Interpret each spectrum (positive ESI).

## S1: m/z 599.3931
95.085 = 999 = C7H11+, 109.101 = 778 = C8H13+, 135.117 = 753 = C10H15+, 121.101 = 706 = C9H13+, 107.085 = 705 = C8H11+
189.164 = 633 = C14H21+, 133.101 = 616 = C10H13+, 161.133 = 569 = C12H17+, 147.117 = 566 = C11H15+, 175.148 = 560 = C13H19+
203.179 = 558 = C15H23+, 187.148 = 491 = C14H19+, 229.195 = 465 = C17H25+, 119.086 = 453 = C9H11+, 215.180 = 416 = C16H23+
149.133 = 414 = C11H17+, 201.163 = 414 = C15H21+, 159.117 = 364 = C12H15+, 81.070 = 361 = C6H9+, 173.132 = 349 = C13H17+
177.164 = 329 = C13H21+, 93.070 = 327 = C7H9+, 163.148 = 313 = C12H19+, 123.117 = 310 = C9H15+, 191.180 = 298 = C14H23+
217.195 = 284 = C16H25+, 227.179 = 282 = C17H23+, 137.133 = 251 = C10H17+
Result: [M+H-2H2O]+ of C36H58O9; a weak lead is soyasapogenol B 3-O-beta-glucuronide, CC1(C)CC(O)C2(C)CCC3(C)C(=CCC4C5(C)CCC(OC6OC(C(=O)O)C(O)C(O)C6O)C(C)(CO)C5CCC43C)C2C1 or something close to it. (p = 0.50). Retention time: 5.0 min.
Ranked candidates for C36H58O9 [M+H-2H2O]+: 0.24 soyasapogenol B 3-O-beta-glucuronide, CC1(C)CC(O)C2(C)CCC3(C)C(=CCC4C5(C)CCC(OC6OC(C(=O)O)C(O)C(O)C6O)C(C)(CO)C5CCC43C)C2C1; 0.76 something else

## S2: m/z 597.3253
238.086 = 999 = C15H12NO2+, 210.091 = 547 = C14H12NO+, 351.170 = 283 = C21H23N2O3+, 162.055 = 264 = C9H8NO2+, 146.060 = 243 = C9H8NO+
116.070 = 132 = C5H10NO2+, 86.096 = 126 = C5H12N+, 137.059 = 100 = C8H9O2+, 323.173 = 84, 256.096 = 82 = C15H14NO3+
286.801 = 77, 417.157 = 75, 544.186 = 74, 167.071 = 69 = C9H11O3+, 94.869 = 63
89.968 = 56, 211.093 = 53
Result: Best ion formula, uncertain: C32H45N4O7+. This ion alone may not settle the call. (p = 0.53). Retention time: 5.0 min.

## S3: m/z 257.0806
257.081 = 999 = precursor, 153.018 = 481 = C7H5O4+, 131.049 = 355 = C9H7O+, 145.101 = 71, 185.132 = 70
159.117 = 61, 161.132 = 57, 95.086 = 56, 105.070 = 35 = C8H9+, 147.116 = 32
131.086 = 30, 175.148 = 29, 197.132 = 29, 109.101 = 26, 239.179 = 25
81.070 = 24, 143.085 = 23 = C11H11+, 103.054 = 22 = C8H7+, 91.054 = 21 = C7H7+, 229.195 = 21
183.116 = 20, 187.112 = 19, 79.054 = 18, 171.029 = 18, 133.101 = 17
121.101 = 17, 129.070 = 17, 215.069 = 17
Result: [M+H]+ of C15H12O4; best candidate, uncertain: Pinocembrin, O=C1CC(c2ccccc2)Oc2cc(O)cc(O)c21. (p = 0.54). Retention time: 5.1 min.
Ranked candidates for C15H12O4 [M+H]+: 0.54 Pinocembrin, O=C1CC(c2ccccc2)Oc2cc(O)cc(O)c21; 0.14 Pinocembrin chalcone, O=C(C=Cc1ccccc1)c1c(O)cc(O)cc1O; 0.32 something else

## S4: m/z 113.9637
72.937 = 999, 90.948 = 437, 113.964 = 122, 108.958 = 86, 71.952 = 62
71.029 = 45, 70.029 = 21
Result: Reads as iron adduct ion (FeC2H4NO+). (p = 0.97). Retention time: 5.1 min.

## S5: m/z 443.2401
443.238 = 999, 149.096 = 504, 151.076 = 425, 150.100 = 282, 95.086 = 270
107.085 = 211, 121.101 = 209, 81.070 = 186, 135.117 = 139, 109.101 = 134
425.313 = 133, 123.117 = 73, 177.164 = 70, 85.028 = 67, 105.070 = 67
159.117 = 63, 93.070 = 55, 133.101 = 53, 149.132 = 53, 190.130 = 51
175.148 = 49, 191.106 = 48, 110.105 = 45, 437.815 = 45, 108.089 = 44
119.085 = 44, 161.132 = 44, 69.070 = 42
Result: Small ions: 161.132 C12H17+, 159.117 C12H15+, 149.132 C11H17+, 149.096 C10H13O+, 135.117 C10H15+, 133.101 C10H13+, 123.117 C9H15+, 121.101 C9H13+, 119.085 C9H11+, 109.101 C8H13+, 107.085 C8H11+, 105.070 C8H9+, 95.086 C7H11+, 93.070 C7H9+, 85.028 C4H5O2+, 81.070 C6H9+, 69.070 C5H9+. Retention time: 5.1 min.

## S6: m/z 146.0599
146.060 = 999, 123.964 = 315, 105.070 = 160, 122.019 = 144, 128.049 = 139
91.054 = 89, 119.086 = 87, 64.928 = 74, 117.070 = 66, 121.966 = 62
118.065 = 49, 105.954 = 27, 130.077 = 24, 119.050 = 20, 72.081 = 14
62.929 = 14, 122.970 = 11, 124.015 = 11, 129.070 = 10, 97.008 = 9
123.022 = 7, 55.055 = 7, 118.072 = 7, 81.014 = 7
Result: The ion is C9H8NO+. Retention time: 5.1 min.

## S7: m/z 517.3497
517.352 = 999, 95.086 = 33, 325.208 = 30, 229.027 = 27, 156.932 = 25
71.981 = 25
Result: Best ion formula, uncertain: C31H49O6+. This scan alone may not settle the call. Retention time: 5.1 min.

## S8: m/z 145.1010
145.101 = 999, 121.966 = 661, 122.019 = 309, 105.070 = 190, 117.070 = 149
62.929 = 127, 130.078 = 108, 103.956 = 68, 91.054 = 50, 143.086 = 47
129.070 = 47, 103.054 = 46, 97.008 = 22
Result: The ion is C11H13+. This scan alone may not settle the call. Retention time: 5.1 min.

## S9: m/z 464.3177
75.027 = 999 = C3H7S+, 428.298 = 530 = C27H42NOS+ (2 H2O lost), 337.252 = 278 = C24H33O+, 92.053 = 264 = C3H10NS+, 319.242 = 152 = C24H31+
174.095 = 145 = C8H16NOS+, 209.133 = 130 = C16H17+, 213.164 = 110 = C16H21+, 227.143 = 93 = C16H19O+, 227.179 = 89 = C17H23+
199.148 = 87 = C15H19+, 159.117 = 83 = C12H15+, 147.117 = 80 = C11H15+, 429.301 = 68, 446.307 = 66 = C27H44NO2S+ (H2O lost)
109.101 = 54 = C8H13+, 338.255 = 52, 295.239 = 48, 223.148 = 32, 145.101 = 31
107.086 = 30, 133.101 = 30, 93.070 = 29, 95.086 = 29, 81.070 = 29
211.148 = 28, 225.164 = 27, 241.195 = 26
Result: [M+H-H2O]+ of C27H47NO4S; best candidate, uncertain: CSCCNC(=O)CCC(C)C1CCC2C3C(O)CC4CC(O)CCC4(C)C3CC(O)C12C. Class: Steroids and steroid derivatives. (p = 0.58). Retention time: 5.1 min.
Ranked candidates for C27H47NO4S [M+H-H2O]+: 0.58 CSCCNC(=O)CCC(C)C1CCC2C3C(O)CC4CC(O)CCC4(C)C3CC(O)C12C; 0.09 CSCCNC(=O)CCC(C)C1CCC2C3C(O)C(O)C4CC(O)CCC4(C)C3CCC12C; 0.33 something else

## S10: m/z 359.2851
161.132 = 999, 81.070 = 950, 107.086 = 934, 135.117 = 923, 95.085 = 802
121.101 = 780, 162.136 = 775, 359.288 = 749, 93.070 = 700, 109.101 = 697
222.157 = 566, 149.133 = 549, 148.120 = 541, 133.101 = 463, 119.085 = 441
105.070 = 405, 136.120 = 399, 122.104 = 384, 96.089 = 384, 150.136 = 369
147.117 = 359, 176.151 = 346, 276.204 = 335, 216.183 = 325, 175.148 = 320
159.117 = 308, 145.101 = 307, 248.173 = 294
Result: Small ions: 159.117 C12H15+, 149.133 C11H17+, 147.117 C11H15+, 145.101 C11H13+, 135.117 C10H15+, 133.101 C10H13+, 121.101 C9H13+, 119.085 C9H11+, 109.101 C8H13+, 107.086 C8H11+, 105.070 C8H9+, 95.085 C7H11+, 93.070 C7H9+, 81.070 C6H9+. Retention time: 5.2 min.

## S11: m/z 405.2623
405.263 = 999 = precursor, 109.101 = 555 = C8H13+, 95.085 = 472 = C7H11+, 107.085 = 394 = C8H11+, 121.101 = 373 = C9H13+
201.164 = 366 = C15H21+, 133.101 = 298 = C10H13+, 135.117 = 289 = C10H15+, 159.117 = 266 = C12H15+, 189.164 = 265 = C14H21+
161.133 = 260 = C12H17+, 123.116 = 260 = C9H15+, 81.070 = 255 = C6H9+, 187.148 = 245 = C14H19+, 147.116 = 233 = C11H15+
145.101 = 226 = C11H13+, 119.085 = 222 = C9H11+, 175.148 = 207 = C13H19+, 93.070 = 206 = C7H9+, 163.148 = 201 = C12H19+
369.242 = 199 = C24H33O3+ (2 H2O lost), 149.133 = 194 = C11H17+, 203.180 = 194 = C15H23+, 213.164 = 189 = C16H21+, 177.164 = 180 = C13H21+
173.133 = 176 = C13H17+, 215.180 = 172 = C16H23+, 351.232 = 164 = C24H31O2+ (3 H2O lost)
Result: The ion is C24H37O5+. This scan alone may not settle the call. (p = 0.92). Retention time: 5.2 min.

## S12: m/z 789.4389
331.063 = 999 = C11H16NaO10+, 239.052 = 361 = C9H12NaO6+, 313.053 = 315 = C11H14NaO9+, 181.010 = 168 = C6H6NaO5+, 137.021 = 123 = C5H6NaO3+
163.001 = 109 = C6H4NaO4+, 789.435 = 54 = precursor, 119.010 = 45 = C5H4NaO2+, 332.067 = 33, 251.052 = 32
522.391 = 30, 199.021 = 28, 729.554 = 27, 284.170 = 26, 502.390 = 25
179.224 = 24, 128.084 = 20
Result: C41H66NaO13+; most likely C41H66O13 as [M+Na]+. No structure assigned. (p = 0.79). Retention time: 5.2 min.

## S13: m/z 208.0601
162.055 = 999 = C9H8NO2+ (CH2O2 lost), 84.960 = 219, 146.060 = 168 = C9H8NO+ (CH2O3 lost), 143.997 = 63, 190.050 = 51 = C10H8NO3+ (H2O lost)
102.970 = 44, 163.059 = 37, 125.986 = 30, 189.164 = 28, 147.117 = 27
149.133 = 24, 133.101 = 21
Result: C10H10NO4+; most likely C10H9NO4 as [M+H]+. No structure assigned. (p = 0.88). Retention time: 5.2 min.

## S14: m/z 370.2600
370.260 = 999 = precursor, 353.248 = 394, 60.045 = 203 = C2H6NO+, 335.236 = 203, 275.201 = 193 = C18H27O2+ (C2H9NO3 lost)
159.117 = 164 = C12H15+, 95.085 = 162 = C7H11+, 81.070 = 158 = C6H9+, 133.101 = 155 = C10H13+, 107.085 = 151 = C8H11+
147.117 = 139 = C11H15+, 121.101 = 129 = C9H13+, 109.102 = 127 = C8H13+, 149.096 = 83 = C10H13O+, 105.070 = 83 = C8H9+
145.102 = 77 = C11H13+, 131.085 = 70 = C10H11+, 135.117 = 63 = C10H15+, 257.190 = 61 = C18H25O+, 317.226 = 60
119.086 = 57 = C9H11+, 161.133 = 56 = C12H17+, 123.117 = 55 = C9H15+, 154.123 = 50 = C9H16NO+, 165.128 = 49 = C11H17O+
100.112 = 49 = C6H14N+, 157.101 = 47 = C12H13+, 171.117 = 43 = C13H15+
Result: Best ion formula, uncertain: C20H36NO5+. (p = 0.74). Retention time: 5.2 min.

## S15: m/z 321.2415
62.060 = 999, 153.091 = 961 = C9H13O2+, 107.085 = 657 = C8H11+, 81.070 = 644 = C6H9+, 95.085 = 632 = C7H11+
135.081 = 450 = C9H11O+, 109.101 = 437 = C8H13+, 69.070 = 419 = C5H9+, 93.070 = 410 = C7H9+, 303.232 = 361 = C20H31O2+ (H2O lost)
121.101 = 293 = C9H13+, 191.107 = 290 = C12H15O2+, 145.101 = 278 = C11H13+, 123.117 = 277 = C9H15+, 83.086 = 271 = C6H11+
105.070 = 270 = C8H9+, 119.085 = 263 = C9H11+, 137.096 = 256 = C9H13O+, 161.133 = 249 = C12H17+, 159.117 = 245 = C12H15+
111.080 = 152 = C7H11O+, 135.117 = 141 = C10H15+, 147.116 = 140 = C11H15+, 175.148 = 138 = C13H19+, 133.101 = 137 = C10H13+
149.133 = 130 = C11H17+, 57.070 = 124 = C4H9+, 137.133 = 122 = C10H17+
Result: The ion is C20H33O3+. (p = 1.00). Retention time: 5.2 min.

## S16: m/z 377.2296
377.230 = 999 = precursor, 247.130 = 240 = C13H20NaO3+, 81.070 = 33 = C6H9+, 121.101 = 32 = C9H13+, 159.118 = 28 = C12H15+
119.085 = 25 = C9H11+, 105.104 = 23, 67.054 = 23 = C5H7+, 114.014 = 22, 305.905 = 22
Result: C20H34NaO5+; most likely C20H34O5 as [M+Na]+. No structure assigned. (p = 0.86). Retention time: 5.2 min.

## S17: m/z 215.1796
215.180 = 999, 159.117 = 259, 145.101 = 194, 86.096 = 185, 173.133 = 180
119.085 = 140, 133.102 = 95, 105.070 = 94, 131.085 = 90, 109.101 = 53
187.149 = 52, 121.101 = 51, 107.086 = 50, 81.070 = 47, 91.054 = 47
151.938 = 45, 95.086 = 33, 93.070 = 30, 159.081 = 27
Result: Neutral losses: C2H4 to 187.149, C3H6 to 173.133, C4H8 to 159.117. Small ions: 173.133 C13H17+, 159.117 C12H15+, 145.101 C11H13+, 133.102 C10H13+, 131.085 C10H11+, 121.101 C9H13+, 119.085 C9H11+, 109.101 C8H13+, 107.086 C8H11+, 105.070 C8H9+, 95.086 C7H11+, 93.070 C7H9+, 91.054 C7H7+, 81.070 C6H9+. Possible markers: 91.054 (benzyl or tropylium). Retention time: 5.2 min.

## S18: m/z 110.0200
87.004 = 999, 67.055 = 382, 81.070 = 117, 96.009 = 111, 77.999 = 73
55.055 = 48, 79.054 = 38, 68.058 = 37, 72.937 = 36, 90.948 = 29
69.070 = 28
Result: Not annotated. Retention time: 5.2 min.

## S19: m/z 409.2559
409.256 = 999 = precursor, 363.187 = 106, 135.080 = 101 = C9H11O+, 119.085 = 64 = C9H11+, 345.174 = 62
175.112 = 62 = C12H15O+, 159.117 = 57 = C12H15+, 147.117 = 35 = C11H15+, 81.070 = 34 = C6H9+, 121.101 = 33 = C9H13+
133.101 = 31 = C10H13+, 107.086 = 31 = C8H11+, 105.070 = 29 = C8H9+, 109.101 = 28 = C8H13+, 187.149 = 26 = C14H19+
163.148 = 23 = C12H19+, 93.070 = 23 = C7H9+, 161.133 = 22 = C12H17+, 135.117 = 21 = C10H15+, 69.070 = 18 = C5H9+
145.101 = 18 = C11H13+, 123.117 = 18 = C9H15+, 201.164 = 18 = C15H21+, 149.095 = 17 = C10H13O+, 95.086 = 17 = C7H11+
199.147 = 16 = C15H19+, 79.054 = 15 = C6H7+, 363.266 = 14
Result: Best ion formula, uncertain: C21H38NaO6+. This scan alone may not settle the call. (p = 0.69). Retention time: 5.3 min.

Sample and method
Organism: Homo sapiens
Instrument: Q Exactive
Preparation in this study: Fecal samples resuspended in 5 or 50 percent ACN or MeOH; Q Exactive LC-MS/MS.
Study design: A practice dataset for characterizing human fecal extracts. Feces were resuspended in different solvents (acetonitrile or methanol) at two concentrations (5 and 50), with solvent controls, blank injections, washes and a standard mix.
Sample: material: feces; extract: 5% acetonitrile
Study: Fecal characterization test dataset
Keywords: feces
